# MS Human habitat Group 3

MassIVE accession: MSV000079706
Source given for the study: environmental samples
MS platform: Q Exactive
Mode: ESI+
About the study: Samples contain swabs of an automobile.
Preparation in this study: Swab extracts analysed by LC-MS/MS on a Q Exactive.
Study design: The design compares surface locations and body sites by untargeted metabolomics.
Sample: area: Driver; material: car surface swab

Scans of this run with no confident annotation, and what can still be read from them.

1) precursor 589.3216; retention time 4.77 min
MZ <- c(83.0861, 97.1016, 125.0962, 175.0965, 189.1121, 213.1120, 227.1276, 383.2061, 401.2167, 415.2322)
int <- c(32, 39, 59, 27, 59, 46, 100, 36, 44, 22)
assignment <- c("C6H11+", "C7H13+", "C8H13O+", "C8H15O4+", "C9H17O4+", "C11H17O4+", "C12H19O4+", "C20H31O7+", "C20H33O8+", "C21H35O8+")
What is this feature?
Ion formula probably C29H49O12+.

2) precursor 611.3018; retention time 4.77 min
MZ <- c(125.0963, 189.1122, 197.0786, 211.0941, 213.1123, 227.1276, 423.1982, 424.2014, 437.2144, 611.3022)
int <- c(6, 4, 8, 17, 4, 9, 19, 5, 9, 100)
assignment <- c("C8H13O+", "C9H17O4+", "C8H14NaO4+", "C9H16NaO4+", "C11H17O4+", "C12H19O4+", "C20H32NaO8+", NA, "C21H34NaO8+", "C29H48NaO12+ (precursor)")
Annotation?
Ion formula probably C29H48NaO12+.

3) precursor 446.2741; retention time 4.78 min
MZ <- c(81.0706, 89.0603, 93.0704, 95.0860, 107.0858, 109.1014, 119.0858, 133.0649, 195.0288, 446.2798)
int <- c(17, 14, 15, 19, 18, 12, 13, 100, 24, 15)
assignment <- c("C6H9+", "C4H9O2+", "C7H9+", "C7H11+", "C8H11+", "C8H13+", "C9H11+", "C9H9O+", "C9H7O5+", "C22H40NO8+ (precursor)")
Identity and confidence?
Likely formula C22H36O8 ([M+NH4]+, ion C22H40NO8+). A better scan would help confirm this. Confidence 0.72.

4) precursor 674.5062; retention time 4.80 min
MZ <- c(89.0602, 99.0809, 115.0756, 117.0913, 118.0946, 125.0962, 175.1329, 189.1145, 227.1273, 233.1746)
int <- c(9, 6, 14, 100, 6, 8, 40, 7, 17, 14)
assignment <- c("C4H9O2+", "C6H11O+", "C6H11O2+", "C6H13O2+", NA, "C8H13O+", "C9H19O3+", NA, "C12H19O4+", "C12H25O4+")
What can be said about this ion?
[M+NH4]+ of C33H68O12; best candidate, uncertain: PPG (11), CC(O)COC(C)COC(C)COC(C)COC(C)COC(C)COC(C)COC(C)COC(C)COC(C)COC(C)CO. Likely class: Organooxygen compounds. A better scan would help confirm this. Confidence 0.63.
Possible structures for C33H68O12 [M+NH4]+ (probability): PPG (11), CC(O)COC(C)COC(C)COC(C)COC(C)COC(C)COC(C)COC(C)COC(C)COC(C)COC(C)CO (63%) | not listed (37%)

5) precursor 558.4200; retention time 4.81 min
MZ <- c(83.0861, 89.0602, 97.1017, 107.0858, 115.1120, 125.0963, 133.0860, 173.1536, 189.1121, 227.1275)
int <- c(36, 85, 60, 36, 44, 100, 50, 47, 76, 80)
assignment <- c("C6H11+", "C4H9O2+", "C7H13+", "C8H11+", "C7H15O+", "C8H13O+", NA, "C10H21O2+", "C9H17O4+", "C12H19O4+")
Identity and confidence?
Ion formula probably C27H60NO10+. A better scan would help confirm this. Confidence 0.82.

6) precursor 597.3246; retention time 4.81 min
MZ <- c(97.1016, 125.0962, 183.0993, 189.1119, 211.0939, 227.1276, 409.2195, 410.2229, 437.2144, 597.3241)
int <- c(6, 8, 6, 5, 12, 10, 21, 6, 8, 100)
assignment <- c("C7H13+", "C8H13O+", "C8H16NaO3+", "C9H17O4+", "C9H16NaO4+", "C12H19O4+", "C20H34NaO7+", NA, "C21H34NaO8+", "C29H50NaO11+ (precursor)")
What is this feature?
Ion formula probably C29H50NaO11+.

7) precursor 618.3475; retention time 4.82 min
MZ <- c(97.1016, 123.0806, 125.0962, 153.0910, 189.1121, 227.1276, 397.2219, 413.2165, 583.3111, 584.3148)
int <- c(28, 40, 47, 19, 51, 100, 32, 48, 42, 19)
assignment <- c("C7H13+", "C8H11O+", "C8H13O+", "C9H13O2+", "C9H17O4+", "C12H19O4+", "C21H33O7+", "C21H33O8+", "C30H47O11+", NA)
Best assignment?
Ion formula probably C30H52NO12+. This ion alone may not settle the call. Confidence 0.66.

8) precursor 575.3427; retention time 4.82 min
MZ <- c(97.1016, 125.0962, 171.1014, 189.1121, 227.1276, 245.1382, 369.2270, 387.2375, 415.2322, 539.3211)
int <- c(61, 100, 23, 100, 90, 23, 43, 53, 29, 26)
assignment <- c("C7H13+", "C8H13O+", "C9H15O3+", "C9H17O4+", "C12H19O4+", "C12H21O5+", "C20H33O6+", "C20H35O7+", "C21H35O8+", "C29H47O9+")
What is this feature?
Ion formula probably C29H51O11+.
